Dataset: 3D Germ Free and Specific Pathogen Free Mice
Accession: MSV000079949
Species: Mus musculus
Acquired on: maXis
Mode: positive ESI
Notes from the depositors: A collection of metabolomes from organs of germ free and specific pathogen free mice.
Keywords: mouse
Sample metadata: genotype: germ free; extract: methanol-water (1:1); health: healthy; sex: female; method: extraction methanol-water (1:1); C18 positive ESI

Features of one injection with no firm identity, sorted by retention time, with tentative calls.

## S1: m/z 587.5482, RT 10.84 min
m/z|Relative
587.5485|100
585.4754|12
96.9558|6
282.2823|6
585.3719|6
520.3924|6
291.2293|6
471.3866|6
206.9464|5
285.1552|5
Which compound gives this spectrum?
Ion formula probably C36H72N2NaO2+. This ion alone may not settle the call.

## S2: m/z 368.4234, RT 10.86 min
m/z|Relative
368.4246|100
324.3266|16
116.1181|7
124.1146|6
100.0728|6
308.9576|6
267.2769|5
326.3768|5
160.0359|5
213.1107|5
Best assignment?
Neutral losses: C3H6 to 326.3768. Ion formula probably C25H54N+. This scan alone may not settle the call.

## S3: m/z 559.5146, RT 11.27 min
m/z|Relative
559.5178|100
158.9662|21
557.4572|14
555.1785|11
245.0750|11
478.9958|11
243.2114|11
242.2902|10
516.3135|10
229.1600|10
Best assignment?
Ion formula probably C34H68N2NaO2+. This ion alone may not settle the call.

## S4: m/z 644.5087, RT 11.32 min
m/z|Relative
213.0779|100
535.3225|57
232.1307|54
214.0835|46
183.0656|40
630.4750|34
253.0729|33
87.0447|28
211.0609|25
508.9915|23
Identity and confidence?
Ion formula probably C36H70NO8+. Some main peaks are unassigned, so the spectrum may be mixed.

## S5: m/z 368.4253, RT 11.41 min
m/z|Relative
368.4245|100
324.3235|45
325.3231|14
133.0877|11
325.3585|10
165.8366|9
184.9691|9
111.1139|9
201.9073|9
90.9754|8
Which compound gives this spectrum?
Ion formula probably C25H54N+.

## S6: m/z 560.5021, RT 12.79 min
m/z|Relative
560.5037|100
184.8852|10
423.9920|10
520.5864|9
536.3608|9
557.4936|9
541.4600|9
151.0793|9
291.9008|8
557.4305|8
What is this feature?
Ion formula C34H67NNaO3+; adduct and structure open. This ion alone may not settle the call.

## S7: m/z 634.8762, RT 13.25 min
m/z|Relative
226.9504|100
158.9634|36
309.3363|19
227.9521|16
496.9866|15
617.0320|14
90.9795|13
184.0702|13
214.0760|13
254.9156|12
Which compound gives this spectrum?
Reads as inorganic or metal-containing ion. This scan alone may not settle the call.
